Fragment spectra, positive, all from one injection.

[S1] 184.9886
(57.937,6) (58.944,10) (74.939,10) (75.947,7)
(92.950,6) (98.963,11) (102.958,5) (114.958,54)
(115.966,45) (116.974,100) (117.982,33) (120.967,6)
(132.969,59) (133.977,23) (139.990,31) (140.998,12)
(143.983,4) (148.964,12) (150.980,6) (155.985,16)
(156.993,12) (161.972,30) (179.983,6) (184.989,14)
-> Mass differences fit CO to 156.993, CO2 to 140.998. Formula: undetermined. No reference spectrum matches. RT 931 s.

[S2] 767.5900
(60.083,9) (71.075,5) (86.098,43) (87.102,5)
(125.002,27) (184.076,100) [C12H10NO+] (185.080,13) (767.589,64) [C40H84N2O9P+ (precursor)]
-> Best ion formula, uncertain: C40H84N2O9P+. RT 928 s.

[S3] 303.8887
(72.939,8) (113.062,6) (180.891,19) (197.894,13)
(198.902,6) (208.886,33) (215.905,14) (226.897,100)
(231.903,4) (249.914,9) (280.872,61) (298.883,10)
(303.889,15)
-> Likely inorganic or metal-containing ion. RT 951 s.

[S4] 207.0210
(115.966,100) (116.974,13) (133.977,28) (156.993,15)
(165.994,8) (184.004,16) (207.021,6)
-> Ranked ion formulas (unconfirmed): C11H8ClO2+, score 0.11. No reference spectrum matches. RT 932 s.

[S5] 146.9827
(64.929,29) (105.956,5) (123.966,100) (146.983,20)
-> Likely inorganic or metal-containing ion. RT 942 s.

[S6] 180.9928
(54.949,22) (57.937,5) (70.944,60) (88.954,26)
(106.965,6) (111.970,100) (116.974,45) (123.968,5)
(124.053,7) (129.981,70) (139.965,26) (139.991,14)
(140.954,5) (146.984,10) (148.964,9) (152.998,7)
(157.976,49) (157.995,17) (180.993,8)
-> Likely inorganic or metal-containing ion. RT 960 s.

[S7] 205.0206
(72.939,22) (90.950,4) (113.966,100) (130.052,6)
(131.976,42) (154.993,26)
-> Likely inorganic or metal-containing ion. RT 937 s.

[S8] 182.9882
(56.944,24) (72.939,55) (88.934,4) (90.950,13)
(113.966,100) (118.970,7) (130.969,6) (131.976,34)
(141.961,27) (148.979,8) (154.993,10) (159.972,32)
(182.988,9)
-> Likely inorganic or metal-containing ion. RT 937 s.

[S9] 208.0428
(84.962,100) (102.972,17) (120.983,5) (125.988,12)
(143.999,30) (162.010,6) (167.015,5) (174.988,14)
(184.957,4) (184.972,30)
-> Likely inorganic or metal-containing ion. RT 949 s.

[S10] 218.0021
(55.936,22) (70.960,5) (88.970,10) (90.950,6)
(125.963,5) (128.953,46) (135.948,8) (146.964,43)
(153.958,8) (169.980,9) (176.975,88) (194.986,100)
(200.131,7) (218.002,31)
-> Likely inorganic or metal-containing ion. RT 942 s.

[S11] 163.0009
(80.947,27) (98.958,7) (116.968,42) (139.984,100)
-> Likely inorganic or metal-containing ion. RT 956 s.

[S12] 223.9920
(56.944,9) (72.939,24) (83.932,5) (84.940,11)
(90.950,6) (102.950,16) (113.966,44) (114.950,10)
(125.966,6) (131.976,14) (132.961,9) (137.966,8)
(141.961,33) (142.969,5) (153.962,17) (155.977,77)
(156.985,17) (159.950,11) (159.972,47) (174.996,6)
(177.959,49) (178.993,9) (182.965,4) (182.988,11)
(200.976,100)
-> Likely inorganic or metal-containing ion. RT 938 s.

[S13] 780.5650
(57.072,4) (60.083,6) (67.056,5) (71.075,5)
(81.072,5) (86.098,39) (95.088,5) (125.002,18)
(146.984,21) (184.076,66) [C12H10NO+] (780.564,100) [C43H84KNO6P+ (precursor)]
-> Best ion formula, uncertain: C43H84KNO6P+. This ion alone may not settle the call. RT 923 s.

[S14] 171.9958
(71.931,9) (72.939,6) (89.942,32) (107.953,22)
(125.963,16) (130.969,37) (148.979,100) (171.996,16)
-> Likely inorganic or metal-containing ion. RT 940 s.

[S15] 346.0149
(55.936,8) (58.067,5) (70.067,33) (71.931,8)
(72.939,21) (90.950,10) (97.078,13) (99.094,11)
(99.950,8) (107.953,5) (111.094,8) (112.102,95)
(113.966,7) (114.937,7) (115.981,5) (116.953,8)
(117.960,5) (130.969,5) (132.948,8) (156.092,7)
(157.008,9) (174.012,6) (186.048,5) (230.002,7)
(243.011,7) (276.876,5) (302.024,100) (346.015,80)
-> Reads as calcium adduct ion (CaC15H13NO4Cl+). RT 947 s.

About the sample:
Source: Homo sapiens
Study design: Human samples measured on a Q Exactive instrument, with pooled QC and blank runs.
Method: Q Exactive
Project: data grenoble-08-06-2020-blabla
Accession: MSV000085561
